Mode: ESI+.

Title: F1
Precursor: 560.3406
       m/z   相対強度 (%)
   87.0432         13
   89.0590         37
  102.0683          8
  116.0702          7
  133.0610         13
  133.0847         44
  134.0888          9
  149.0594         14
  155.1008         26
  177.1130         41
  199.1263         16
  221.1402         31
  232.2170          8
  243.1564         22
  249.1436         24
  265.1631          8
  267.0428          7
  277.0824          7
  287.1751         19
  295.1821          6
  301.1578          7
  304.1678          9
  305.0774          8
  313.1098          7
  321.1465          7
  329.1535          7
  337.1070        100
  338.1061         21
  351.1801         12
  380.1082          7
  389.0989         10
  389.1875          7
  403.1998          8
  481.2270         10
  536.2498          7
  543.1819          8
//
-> Ion formula probably C28H50NO10+. This scan alone may not settle the call. Observed at 205 s.

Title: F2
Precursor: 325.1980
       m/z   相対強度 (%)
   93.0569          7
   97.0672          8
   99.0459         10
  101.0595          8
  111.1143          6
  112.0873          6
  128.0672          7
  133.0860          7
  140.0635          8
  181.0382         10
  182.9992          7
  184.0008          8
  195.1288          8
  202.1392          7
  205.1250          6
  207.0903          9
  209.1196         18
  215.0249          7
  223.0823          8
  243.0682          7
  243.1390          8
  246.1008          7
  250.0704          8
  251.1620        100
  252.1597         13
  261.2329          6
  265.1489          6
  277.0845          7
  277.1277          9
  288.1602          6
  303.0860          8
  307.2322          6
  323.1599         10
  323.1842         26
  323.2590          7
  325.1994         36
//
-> Fragments with one fitting formula: 133.0860 C6H13O3+, 101.0595 C5H9O2+. Formula: undetermined. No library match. Observed at 203 s.

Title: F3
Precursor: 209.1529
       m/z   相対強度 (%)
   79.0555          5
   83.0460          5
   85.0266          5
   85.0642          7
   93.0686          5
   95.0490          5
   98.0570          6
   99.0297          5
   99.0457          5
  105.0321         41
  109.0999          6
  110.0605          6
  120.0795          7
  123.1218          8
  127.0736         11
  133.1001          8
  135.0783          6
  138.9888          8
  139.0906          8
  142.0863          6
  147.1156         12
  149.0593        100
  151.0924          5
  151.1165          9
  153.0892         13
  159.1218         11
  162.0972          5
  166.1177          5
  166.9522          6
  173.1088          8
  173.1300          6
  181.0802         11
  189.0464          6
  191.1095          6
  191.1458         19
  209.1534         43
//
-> Composition C13H21O2+; not identified further. This scan alone may not settle the call. Some main peaks are unassigned, so the spectrum may be mixed. Observed at 201 s.

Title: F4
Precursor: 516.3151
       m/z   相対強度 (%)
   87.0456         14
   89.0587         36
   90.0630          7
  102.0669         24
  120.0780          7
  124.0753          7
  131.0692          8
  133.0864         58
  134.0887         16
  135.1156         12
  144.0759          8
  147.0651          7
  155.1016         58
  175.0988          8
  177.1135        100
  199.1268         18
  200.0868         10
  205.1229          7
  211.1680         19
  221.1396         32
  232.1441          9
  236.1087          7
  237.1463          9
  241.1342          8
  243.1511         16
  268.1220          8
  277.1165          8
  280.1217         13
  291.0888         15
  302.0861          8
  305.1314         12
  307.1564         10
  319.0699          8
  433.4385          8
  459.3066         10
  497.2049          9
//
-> Ion formula probably C26H46NO9+. This scan alone may not settle the call. Observed at 201 s.

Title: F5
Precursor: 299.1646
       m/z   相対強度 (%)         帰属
   96.0873          3
  105.0336          7   C7H5O+
  107.0483        100   C7H7O+
  108.0539         14
  119.0842          3
  121.0663          3
  125.0368          4
  126.0613          3
  133.0656         11   C9H9O+
  134.0649          6
  136.1190          3
  137.1252          4
  147.0798          8 C10H11O+
  153.0171          3
  155.0714          3
  170.1151          3
  171.0284          5
  177.0693          4
  181.1219          3
  187.1115         17 C13H15O+
  191.1333          3
  193.0994          3
  209.1568          4
  211.0720          3
  212.0788          5
  216.0957          4
  217.1183          3
  227.1260          6
  263.2171          3
  265.1029          4
  265.1441          4
  277.0489          4
  281.1501         12
  293.1536          8
  297.1133          7
  297.1506          3
//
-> C19H23O3+; most likely C19H22O3 as [M+H]+. No structure assigned. Estimated probability 0.78. Observed at 200 s.

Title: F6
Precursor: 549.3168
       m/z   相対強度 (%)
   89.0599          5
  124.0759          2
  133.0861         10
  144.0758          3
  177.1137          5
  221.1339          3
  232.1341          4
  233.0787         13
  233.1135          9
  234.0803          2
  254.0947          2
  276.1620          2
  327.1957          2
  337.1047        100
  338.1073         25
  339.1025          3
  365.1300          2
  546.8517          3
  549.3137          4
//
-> Fragments with one fitting formula: 133.0861 C6H13O3+, 89.0599 C4H9O2+. Formula: undetermined. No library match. Observed at 203 s.

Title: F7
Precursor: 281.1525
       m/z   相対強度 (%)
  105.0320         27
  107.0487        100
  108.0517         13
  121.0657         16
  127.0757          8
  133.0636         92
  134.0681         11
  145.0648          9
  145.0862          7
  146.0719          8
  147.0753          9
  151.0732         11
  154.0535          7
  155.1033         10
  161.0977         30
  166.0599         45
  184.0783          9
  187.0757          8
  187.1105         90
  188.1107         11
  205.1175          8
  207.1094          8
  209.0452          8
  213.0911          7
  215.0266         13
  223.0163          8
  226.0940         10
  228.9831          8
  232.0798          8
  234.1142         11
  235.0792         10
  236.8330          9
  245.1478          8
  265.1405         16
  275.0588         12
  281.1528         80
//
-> Composition C19H21O2+; not identified further. This scan alone may not settle the call. Observed at 200 s.

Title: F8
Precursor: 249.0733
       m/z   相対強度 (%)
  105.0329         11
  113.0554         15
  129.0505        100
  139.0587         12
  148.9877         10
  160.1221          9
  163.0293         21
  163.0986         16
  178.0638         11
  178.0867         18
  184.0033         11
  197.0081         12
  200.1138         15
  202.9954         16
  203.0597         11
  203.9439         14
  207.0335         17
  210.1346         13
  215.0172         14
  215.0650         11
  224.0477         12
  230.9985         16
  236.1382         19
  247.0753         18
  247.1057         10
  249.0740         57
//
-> Ion formula probably C11H14NaO5+. Another ion of the same compound would help confirm this. Observed at 199 s.

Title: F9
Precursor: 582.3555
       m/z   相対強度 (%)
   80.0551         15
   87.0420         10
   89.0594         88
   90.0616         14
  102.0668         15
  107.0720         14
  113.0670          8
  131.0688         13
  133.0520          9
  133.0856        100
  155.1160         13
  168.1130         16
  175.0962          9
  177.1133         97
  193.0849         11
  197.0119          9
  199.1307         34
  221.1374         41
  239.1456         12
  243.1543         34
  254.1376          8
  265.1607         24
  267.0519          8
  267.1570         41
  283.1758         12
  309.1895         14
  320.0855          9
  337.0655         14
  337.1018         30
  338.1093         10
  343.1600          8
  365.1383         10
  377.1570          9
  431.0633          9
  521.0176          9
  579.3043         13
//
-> Fragments with one fitting formula: 168.1130 C8H14N3O+, 133.0856 C6H13O3+, 89.0594 C4H9O2+. Formula: undetermined. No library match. Observed at 207 s.

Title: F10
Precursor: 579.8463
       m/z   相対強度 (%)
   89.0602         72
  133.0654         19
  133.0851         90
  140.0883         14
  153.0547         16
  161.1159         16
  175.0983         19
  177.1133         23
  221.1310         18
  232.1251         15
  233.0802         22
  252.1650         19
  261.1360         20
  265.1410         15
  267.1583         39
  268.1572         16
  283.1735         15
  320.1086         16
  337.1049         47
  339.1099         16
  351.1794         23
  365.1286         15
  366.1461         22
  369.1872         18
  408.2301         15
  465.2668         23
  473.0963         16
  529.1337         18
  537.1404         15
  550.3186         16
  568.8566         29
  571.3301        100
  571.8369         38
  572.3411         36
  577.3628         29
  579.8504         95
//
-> Fragments with one fitting formula: 153.0547 C8H9O3+, 89.0602 C4H9O2+. Formula: undetermined. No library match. Observed at 204 s.

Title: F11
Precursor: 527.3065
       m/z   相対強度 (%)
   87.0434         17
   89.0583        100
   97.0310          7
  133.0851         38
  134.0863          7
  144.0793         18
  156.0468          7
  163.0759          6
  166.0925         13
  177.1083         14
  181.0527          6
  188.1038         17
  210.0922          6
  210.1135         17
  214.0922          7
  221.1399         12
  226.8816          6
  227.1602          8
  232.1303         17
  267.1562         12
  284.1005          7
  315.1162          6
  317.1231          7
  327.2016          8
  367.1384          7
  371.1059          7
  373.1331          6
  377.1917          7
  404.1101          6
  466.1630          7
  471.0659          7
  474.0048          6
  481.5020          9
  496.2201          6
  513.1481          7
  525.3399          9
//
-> Ion formula probably C24H47O12+. This scan alone may not settle the call. Observed at 201 s.

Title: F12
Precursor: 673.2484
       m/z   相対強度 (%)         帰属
   85.0349          3
  163.0795          3
  181.0490        100  C9H9O4+
  182.0542         11
  183.0464          3
  199.0619          8
  219.1398          2
  283.0840          3
  287.1334          3
  325.0901          5 C15H17O8+
  331.1235          2
  331.1526          4
  332.1595          3
  333.1697          3
  335.1944          2
  337.0998          3
  343.1017         18 C15H19O9+
  344.0838          2
  344.1084          2
  507.2205          2
  528.6779          2
  544.0466          2
  655.2354          2
//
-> Ion formula probably C34H41O14+. Class: Tannins. Estimated probability 0.88. Observed at 201 s.

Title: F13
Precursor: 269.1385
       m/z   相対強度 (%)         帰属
   79.0529          9
   81.0699          9    C6H9+
   83.0471          8
   84.9594          7
   87.0635          7
   91.0523          6
   99.0406         11
  101.0615         14
  105.0384          8
  106.0762          9
  126.0358          9
  135.1170          7  C10H15+
  141.0610          9
  145.9661          8
  149.0685         10
  153.0545         40  C8H9O3+
  169.0490         46  C8H9O4+
  170.0571        100 C8H10O4+•
  171.0418          8
  171.0581          7
  177.0939          9
  179.0024          8
  180.0854         10
  184.0706          8
  206.1136          7
  215.0206         14
  218.9840          8
  225.0836          8
  226.0967          6
  229.1010          7
  233.1499         10
  235.1328          7
  244.0941          6
  247.0410          9
  267.1570         20
  267.2067          8
//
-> Ion formula probably C14H21O5+. Estimated probability 0.57. Observed at 206 s.

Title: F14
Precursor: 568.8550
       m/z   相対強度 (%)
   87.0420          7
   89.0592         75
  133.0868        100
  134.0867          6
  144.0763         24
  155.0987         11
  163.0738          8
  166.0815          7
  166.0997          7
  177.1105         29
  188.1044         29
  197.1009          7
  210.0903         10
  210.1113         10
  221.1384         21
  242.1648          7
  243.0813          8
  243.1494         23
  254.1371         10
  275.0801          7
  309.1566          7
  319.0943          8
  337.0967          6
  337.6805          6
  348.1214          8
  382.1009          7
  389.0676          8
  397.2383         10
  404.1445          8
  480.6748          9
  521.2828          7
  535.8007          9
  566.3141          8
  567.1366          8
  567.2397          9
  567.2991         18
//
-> Fragments with one fitting formula: 144.0763 C5H10N3O2+, 89.0592 C4H9O2+. Formula: undetermined. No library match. Observed at 204 s.

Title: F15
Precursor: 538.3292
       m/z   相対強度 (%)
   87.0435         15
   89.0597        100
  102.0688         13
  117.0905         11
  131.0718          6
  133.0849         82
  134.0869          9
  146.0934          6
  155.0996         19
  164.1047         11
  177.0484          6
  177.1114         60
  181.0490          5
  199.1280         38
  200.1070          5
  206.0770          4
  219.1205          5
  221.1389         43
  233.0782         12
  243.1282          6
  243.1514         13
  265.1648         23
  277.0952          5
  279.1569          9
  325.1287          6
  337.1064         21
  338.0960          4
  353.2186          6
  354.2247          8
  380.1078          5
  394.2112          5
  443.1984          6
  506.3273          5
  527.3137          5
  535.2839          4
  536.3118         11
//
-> Fragments with one fitting formula: 117.0905 C6H13O2+, 89.0597 C4H9O2+, 87.0435 C4H7O2+. Formula: undetermined. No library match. Observed at 202 s.

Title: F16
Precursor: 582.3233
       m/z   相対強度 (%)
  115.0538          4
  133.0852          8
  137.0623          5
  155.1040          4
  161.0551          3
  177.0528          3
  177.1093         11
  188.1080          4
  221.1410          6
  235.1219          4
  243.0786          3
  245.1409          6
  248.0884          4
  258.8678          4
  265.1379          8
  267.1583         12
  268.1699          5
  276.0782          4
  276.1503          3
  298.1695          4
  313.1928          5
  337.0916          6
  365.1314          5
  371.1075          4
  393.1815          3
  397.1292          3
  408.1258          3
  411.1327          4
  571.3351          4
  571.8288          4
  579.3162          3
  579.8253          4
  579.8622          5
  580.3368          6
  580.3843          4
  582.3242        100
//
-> Ion formula probably C28H49NNaO10+. Another ion of the same compound would help confirm this. Observed at 205 s.

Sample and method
Organism or sample type: Homo sapiens
Instrument: maXis
Sample: material: feces
Data set: Danone fermentation study
Tags: fecal, fermentation, fermented foods
